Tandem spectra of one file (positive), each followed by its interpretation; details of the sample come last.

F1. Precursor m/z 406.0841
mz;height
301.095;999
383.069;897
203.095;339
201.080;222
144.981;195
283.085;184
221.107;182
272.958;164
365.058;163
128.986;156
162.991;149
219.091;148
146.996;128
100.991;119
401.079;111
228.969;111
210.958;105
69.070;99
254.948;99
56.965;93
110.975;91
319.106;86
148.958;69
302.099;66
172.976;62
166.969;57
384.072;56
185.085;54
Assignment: Probably not a sample metabolite as such: calcium adduct ion, CaC14H24NO8S+. Eluted at 2.3 min.

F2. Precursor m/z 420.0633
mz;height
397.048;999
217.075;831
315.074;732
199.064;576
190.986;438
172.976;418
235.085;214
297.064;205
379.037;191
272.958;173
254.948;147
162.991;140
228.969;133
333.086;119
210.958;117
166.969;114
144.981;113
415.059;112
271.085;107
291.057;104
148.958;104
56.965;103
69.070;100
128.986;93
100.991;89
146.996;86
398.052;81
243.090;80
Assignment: Likely metal adduct ion. Eluted at 2.3 min.

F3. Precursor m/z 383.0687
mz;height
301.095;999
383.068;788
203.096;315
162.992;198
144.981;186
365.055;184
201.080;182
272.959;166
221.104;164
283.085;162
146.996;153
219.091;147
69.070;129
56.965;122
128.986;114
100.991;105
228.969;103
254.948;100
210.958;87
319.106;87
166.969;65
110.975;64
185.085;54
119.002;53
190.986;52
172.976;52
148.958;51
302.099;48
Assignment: Probably not a sample metabolite as such: calcium adduct ion, CaC12H23O9S+. Eluted at 2.3 min.

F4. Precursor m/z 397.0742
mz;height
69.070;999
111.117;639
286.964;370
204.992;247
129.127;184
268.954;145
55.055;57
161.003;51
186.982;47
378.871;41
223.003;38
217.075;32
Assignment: Small ions: 111.117 C8H15+, 69.070 C5H9+, 55.055 C4H7+. Eluted at 2.3 min.

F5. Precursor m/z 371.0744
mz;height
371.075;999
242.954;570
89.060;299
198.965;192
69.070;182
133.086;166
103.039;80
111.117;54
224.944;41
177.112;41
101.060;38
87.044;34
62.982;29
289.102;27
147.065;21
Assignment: Formula candidates: C12H20O11P+ (score 0.31, explains 87%). Small ions: 111.117 C8H15+, 103.039 C4H7O3+, 101.060 C5H9O2+, 89.060 C4H9O2+, 69.070 C5H9+. Eluted at 2.3 min.

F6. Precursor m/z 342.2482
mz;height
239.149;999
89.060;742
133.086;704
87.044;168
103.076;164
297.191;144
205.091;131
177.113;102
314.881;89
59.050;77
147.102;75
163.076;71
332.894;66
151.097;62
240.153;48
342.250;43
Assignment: Main product ions: 297.191 C13H29O7+, 239.149 C10H23O6+, 177.113 C8H17O4+, 103.076 C5H11O2+, 89.060 C4H9O2+, 87.044 C4H7O2+. C15H36NO7+; most likely C15H32O7 as [M+NH4]+. No structure assigned. Eluted at 2.4 min.

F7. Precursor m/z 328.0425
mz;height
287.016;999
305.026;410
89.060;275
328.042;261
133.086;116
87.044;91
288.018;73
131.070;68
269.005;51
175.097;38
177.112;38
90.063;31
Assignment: Small ions: 131.070 C6H11O3+, 89.060 C4H9O2+, 87.044 C4H7O2+. Eluted at 2.6 min.

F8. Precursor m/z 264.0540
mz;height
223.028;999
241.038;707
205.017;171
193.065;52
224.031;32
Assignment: Likely metal adduct ion. Eluted at 2.6 min.

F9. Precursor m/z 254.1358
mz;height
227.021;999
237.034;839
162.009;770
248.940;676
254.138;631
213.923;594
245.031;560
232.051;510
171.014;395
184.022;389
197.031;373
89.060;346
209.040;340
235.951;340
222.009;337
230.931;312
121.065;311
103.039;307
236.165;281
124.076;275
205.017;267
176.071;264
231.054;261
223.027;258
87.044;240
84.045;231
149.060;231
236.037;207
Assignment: Composition C11H21NNaO4+; not identified further. This ion alone may not settle the call. Much of the strong signal is not assigned to this ion. Eluted at 2.6 min.

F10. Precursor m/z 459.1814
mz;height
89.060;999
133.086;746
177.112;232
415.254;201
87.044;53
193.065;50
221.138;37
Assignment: Formula candidates: C28H27O6+ (score 0.28, explains 74%). Small ions: 89.060 C4H9O2+, 87.044 C4H7O2+. Eluted at 2.6 min.

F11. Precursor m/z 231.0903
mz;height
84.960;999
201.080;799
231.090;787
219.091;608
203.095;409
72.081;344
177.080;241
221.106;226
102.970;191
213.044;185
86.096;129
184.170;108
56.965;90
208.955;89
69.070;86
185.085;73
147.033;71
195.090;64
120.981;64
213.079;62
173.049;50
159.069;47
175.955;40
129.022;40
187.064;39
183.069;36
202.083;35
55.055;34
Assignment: Probably not a sample metabolite as such: calcium adduct ion, CaC9H19O4+. Eluted at 2.7 min.

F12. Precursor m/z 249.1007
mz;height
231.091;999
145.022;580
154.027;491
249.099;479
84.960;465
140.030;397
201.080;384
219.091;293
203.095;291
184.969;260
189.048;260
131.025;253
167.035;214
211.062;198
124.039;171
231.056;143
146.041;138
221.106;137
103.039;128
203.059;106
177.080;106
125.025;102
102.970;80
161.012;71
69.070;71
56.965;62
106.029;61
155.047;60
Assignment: Mass differences fit H2O to 231.091, CO to 221.106, CH2O to 219.091, CH2O2 to 203.095. Small ions: 103.039 C4H7O3+, 69.070 C5H9+. Eluted at 2.7 min.

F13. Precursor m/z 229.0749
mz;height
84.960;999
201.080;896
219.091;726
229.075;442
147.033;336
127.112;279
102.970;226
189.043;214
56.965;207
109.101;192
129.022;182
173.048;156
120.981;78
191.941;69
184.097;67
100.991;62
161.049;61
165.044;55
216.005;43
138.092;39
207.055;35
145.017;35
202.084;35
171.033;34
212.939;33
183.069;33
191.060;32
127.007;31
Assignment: Probably not a sample metabolite as such: calcium adduct ion, CaC9H17O4+. Eluted at 2.8 min.

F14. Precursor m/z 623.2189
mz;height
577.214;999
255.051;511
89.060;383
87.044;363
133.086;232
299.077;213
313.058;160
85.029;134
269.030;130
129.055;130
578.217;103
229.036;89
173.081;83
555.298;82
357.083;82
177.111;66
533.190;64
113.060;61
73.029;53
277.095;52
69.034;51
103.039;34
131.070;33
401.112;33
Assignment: Peaks explained: 577.214 C25H37O15+, 255.051 C11H11O7+, 89.060 C4H9O2+, 87.044 C4H7O2+. Ion formula probably C26H39O17+. Eluted at 2.9 min.

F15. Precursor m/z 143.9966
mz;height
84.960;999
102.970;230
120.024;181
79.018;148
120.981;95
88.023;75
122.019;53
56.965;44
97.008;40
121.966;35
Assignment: Likely inorganic or metal-containing ion. Eluted at 3.0 min.

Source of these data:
Source: Homo sapiens
Mass spectrometer: Q Exactive
Study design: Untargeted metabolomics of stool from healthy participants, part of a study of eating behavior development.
Extract: ethanol-water (9:1)
Method: C18 RP-UHPLC, Q Exactive, positive mode
Material: stool
Clinical group: healthy
Dataset: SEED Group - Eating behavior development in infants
